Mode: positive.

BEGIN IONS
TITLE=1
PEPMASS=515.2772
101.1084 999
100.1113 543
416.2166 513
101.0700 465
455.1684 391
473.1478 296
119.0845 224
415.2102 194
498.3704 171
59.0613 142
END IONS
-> Fragments with one fitting formula: 101.0700 C4H9N2O+, 100.1113 C6H14N+. Elutes at 0.8 min.

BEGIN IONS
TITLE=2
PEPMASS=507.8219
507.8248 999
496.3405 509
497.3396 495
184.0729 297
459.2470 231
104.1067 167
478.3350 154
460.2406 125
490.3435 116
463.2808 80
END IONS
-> Fragments with one fitting formula: 104.1067 C5H14NO+. Commonly read as 104.1067 (choline), though other structures fit. Elutes at 1.6 min.

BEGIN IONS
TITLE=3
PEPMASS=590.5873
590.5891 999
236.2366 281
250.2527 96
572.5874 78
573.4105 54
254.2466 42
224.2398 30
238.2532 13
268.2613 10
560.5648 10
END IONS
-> A weak lead: Cer 39:1;O2, C39H77NO3, [M+H-H2O]+. This scan alone may not settle the call. Confidence 0.52. Elutes at 8.2 min.
Peak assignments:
m/z 236.2366 C16H30N+
m/z 238.2532 C16H32N+
m/z 250.2527 C17H32N+
m/z 254.2466 C16H32NO+
m/z 590.5891 C39H76NO2+ precursor

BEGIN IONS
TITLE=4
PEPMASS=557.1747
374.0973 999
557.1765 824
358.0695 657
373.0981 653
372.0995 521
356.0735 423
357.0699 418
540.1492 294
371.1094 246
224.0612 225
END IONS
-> Tentative formulas, best first: C31H29N2O6S+, score 0.09. Losses from the precursor: NH3 to 540.1492. Elutes at 3.0 min.

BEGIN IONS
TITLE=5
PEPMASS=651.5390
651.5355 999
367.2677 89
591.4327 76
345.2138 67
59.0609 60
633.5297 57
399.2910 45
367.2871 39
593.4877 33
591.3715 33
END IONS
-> Losses from the precursor: H2O to 633.5297. Fragments with one fitting formula: 59.0609 C2H7N2+. Elutes at 3.2 min.

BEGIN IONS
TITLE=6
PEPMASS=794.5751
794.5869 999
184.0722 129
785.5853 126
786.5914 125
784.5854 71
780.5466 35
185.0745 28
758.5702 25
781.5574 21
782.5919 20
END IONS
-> The ion is C45H81NO8P+. Elutes at 6.4 min.

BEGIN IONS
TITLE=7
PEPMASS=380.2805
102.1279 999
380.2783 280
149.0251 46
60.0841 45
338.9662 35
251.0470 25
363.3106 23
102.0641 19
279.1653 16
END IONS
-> Tentative formulas, best first: C22H38NO4+, score 0.58. Top candidate: [M+H]+ of C22H37NO4. Fragments with one fitting formula: 102.1279 C6H16N+. Elutes at 5.4 min.

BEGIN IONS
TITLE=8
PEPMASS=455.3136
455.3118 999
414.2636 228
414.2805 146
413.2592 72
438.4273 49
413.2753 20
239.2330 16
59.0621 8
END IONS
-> The ion is C27H44NaO4+. Another ion of the same compound would help confirm this. Elutes at 5.1 min.

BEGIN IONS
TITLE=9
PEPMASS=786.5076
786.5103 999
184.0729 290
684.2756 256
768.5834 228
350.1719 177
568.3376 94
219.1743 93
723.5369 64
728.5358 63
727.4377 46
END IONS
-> Best ion formula, uncertain: C45H73NO8P+. Elutes at 5.3 min.

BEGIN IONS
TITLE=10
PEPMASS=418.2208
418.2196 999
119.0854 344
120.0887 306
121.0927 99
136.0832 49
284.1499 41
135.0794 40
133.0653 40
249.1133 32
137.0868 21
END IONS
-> Best ion formula, uncertain: C23H32NO6+. The call may need more than this one scan. Confidence 0.56. Elutes at 0.8 min.
Peak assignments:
m/z 119.0854 C9H11+
m/z 133.0653 C9H9O+
m/z 135.0794 C9H11O+
m/z 249.1133 C14H17O4+
m/z 284.1499 C14H22NO5+
m/z 418.2196 C23H32NO6+ precursor

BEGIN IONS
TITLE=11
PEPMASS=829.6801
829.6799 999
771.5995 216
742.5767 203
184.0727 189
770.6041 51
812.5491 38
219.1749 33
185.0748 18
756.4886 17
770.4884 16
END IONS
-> Best ion formula, uncertain: C47H94N2O7P+. Confidence 0.85. Elutes at 6.6 min.
Peak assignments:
m/z 184.0727 C5H15NO4P+
m/z 219.1749 C15H23O+
m/z 742.5767 C42H81NO7P+ loss of C5H13N
m/z 770.6041 C44H85NO7P+ loss of C3H9N
m/z 771.5995 C43H84N2O7P+ loss of C4H10
m/z 829.6799 C47H94N2O7P+ precursor

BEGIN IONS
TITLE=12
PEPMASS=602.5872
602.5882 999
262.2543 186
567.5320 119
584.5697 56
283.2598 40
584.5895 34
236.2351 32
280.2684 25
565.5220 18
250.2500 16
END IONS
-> The ion is C40H76NO2+. This scan alone may not settle the call. Elutes at 8.1 min.

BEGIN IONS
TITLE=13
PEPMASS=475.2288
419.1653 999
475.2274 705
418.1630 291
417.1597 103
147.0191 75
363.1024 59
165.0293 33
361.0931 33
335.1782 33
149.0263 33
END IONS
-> Tentative formulas, best first: C21H35N2O10+, score 0.11. Losses from the precursor: C4H8 to 419.1653. Elutes at 4.6 min.

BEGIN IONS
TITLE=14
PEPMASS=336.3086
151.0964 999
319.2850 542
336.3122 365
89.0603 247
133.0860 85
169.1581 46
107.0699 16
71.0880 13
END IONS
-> Tentatively Triethylene Glycol Monododecyl Ether, CCCCCCCCCCCCOCCOCCOCCO or a related isomer (C18H38O4, [M+NH4]+). Class: Organooxygen compounds. Confidence 0.70. Elutes at 1.9 min.
Structure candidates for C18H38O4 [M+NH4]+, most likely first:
Triethylene Glycol Monododecyl Ether, CCCCCCCCCCCCOCCOCCOCCO (0.70)
2-[2-[2-(10-methylundecoxy)ethoxy]ethoxy]ethanol, CC(C)CCCCCCCCCOCCOCCOCCO (0.06)
2-[2-[2-(3-methylundecoxy)ethoxy]ethoxy]ethanol, CCCCCCCCC(C)CCOCCOCCOCCO (0.05)
2-[2-[2-(9-methylundecoxy)ethoxy]ethoxy]ethanol, CCC(C)CCCCCCCCOCCOCCOCCO (0.04)
2-[2-[2-(5-methylundecoxy)ethoxy]ethoxy]ethanol, CCCCCCC(C)CCCCOCCOCCOCCO (0.03)
something else (0.12)
Peak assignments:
m/z 151.0964 C6H15O4+
m/z 169.1581 C11H21O+
m/z 319.2850 C18H39O4+ loss of NH3
m/z 336.3122 C18H42NO4+ precursor

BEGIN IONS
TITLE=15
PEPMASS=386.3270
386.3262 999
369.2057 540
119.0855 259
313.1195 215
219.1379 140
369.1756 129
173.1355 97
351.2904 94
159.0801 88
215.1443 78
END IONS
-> Losses from the precursor: H2O + NH3 to 351.2904. Fragments with one fitting formula: 119.0855 C9H11+. Elutes at 1.2 min.

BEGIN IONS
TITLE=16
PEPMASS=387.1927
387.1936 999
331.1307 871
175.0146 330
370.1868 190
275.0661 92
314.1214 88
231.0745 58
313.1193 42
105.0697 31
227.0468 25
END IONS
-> Best ion formula, uncertain: C21H27N2O5+. This scan alone may not settle the call. Elutes at 0.7 min.

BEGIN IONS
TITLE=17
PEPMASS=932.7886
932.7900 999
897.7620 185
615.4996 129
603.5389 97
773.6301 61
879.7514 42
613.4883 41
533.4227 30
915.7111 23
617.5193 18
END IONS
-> The ion is C57H106NO8+. Confidence 1.00. Elutes at 8.9 min.
Peak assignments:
m/z 533.4227 C33H57O5+
m/z 615.4996 C39H67O5+
m/z 773.6301 C48H85O7+
m/z 879.7514 C53H101NO8+•
m/z 932.7900 C57H106NO8+ precursor

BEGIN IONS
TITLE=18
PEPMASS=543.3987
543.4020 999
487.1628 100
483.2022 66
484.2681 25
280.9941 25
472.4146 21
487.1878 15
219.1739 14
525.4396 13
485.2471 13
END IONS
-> Best ion formula, uncertain: C32H56NaO5+. Another ion of the same compound would help confirm this. Elutes at 1.9 min.

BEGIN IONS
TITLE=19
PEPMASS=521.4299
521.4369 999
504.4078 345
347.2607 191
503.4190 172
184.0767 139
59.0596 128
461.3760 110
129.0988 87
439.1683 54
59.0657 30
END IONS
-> Losses from the precursor: H2O to 503.4190. Fragments with one fitting formula: 59.0596 C2H7N2+. Elutes at 3.6 min.

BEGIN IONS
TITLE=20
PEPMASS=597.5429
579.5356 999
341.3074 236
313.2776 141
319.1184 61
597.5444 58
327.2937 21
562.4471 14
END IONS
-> Best ion formula, uncertain: C37H73O5+. Another ion of the same compound would help confirm this. Confidence 0.76. Elutes at 8.4 min.
Peak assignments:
m/z 579.5356 C37H71O4+ loss of H2O
m/z 597.5444 C37H73O5+ precursor

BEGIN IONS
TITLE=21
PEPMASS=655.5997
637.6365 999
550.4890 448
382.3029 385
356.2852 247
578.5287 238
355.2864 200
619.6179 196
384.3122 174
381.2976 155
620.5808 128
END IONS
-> The ion is C39H79N2O5+. Another ion of the same compound would help confirm this. Elutes at 8.4 min.

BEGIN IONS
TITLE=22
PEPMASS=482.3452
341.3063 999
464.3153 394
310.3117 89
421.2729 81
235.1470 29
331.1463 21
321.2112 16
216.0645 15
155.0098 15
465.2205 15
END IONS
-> Tentative formulas, best first: C27H48NO6+, score 0.20. Elutes at 2.5 min.

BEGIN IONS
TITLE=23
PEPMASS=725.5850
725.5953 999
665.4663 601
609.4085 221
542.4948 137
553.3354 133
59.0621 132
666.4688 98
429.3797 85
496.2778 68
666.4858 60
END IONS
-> Best ion formula, uncertain: C45H77N2O5+. Another ion of the same compound would help confirm this. Elutes at 7.5 min.

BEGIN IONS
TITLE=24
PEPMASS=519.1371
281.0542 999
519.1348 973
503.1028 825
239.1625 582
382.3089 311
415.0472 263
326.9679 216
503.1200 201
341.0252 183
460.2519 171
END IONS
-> Reads as siloxane background ion. This scan alone may not settle the call. Confidence 0.91. Elutes at 3.0 min.

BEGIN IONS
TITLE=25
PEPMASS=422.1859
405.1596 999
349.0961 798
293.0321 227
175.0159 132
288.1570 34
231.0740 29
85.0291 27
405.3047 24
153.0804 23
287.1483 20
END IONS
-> Losses from the precursor: NH3 to 405.1596. Elutes at 0.9 min.

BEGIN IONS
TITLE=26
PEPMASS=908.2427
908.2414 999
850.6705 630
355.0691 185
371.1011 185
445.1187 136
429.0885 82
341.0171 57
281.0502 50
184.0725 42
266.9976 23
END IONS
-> Reads as siloxane background ion. This scan alone may not settle the call. Confidence 0.93. Elutes at 7.8 min.

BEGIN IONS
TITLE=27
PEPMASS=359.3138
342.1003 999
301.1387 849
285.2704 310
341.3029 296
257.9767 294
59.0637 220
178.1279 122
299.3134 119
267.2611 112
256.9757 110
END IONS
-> The ion is C21H43O4+. Elutes at 3.6 min.

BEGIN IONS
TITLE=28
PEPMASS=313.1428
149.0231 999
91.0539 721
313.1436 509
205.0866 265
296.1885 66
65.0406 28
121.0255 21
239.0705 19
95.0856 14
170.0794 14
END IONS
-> [M+H]+ of C19H20O4; probably Benzyl butyl phthalate, CCCCOC(=O)c1ccccc1C(=O)OCc1ccccc1 or a near isomer. Class: Benzene and substituted derivatives. Confidence 0.81. Elutes at 4.5 min.
Structure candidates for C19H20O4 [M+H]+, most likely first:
Benzyl butyl phthalate, CCCCOC(=O)c1ccccc1C(=O)OCc1ccccc1 (0.45)
something else (0.55)
Peak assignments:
m/z 91.0539 C7H7+
m/z 149.0231 C8H5O3+
m/z 205.0866 C12H13O3+
m/z 313.1436 C19H21O4+ precursor

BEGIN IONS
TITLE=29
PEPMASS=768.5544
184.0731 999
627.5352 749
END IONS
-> Best ion formula, uncertain: C43H79NO8P+. Confidence 0.68. Elutes at 6.8 min.
Peak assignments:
m/z 184.0731 C5H15NO4P+
m/z 627.5352 C41H71O4+

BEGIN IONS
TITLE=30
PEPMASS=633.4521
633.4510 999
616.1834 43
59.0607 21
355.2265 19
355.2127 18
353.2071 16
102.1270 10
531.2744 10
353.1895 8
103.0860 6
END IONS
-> Best ion formula, uncertain: C36H66KO6+. Another ion of the same compound would help confirm this. Elutes at 2.6 min.

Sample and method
Sample metadata: method: reversed-phase LC-MS QTOF positive mode; run type: pooled QC
Data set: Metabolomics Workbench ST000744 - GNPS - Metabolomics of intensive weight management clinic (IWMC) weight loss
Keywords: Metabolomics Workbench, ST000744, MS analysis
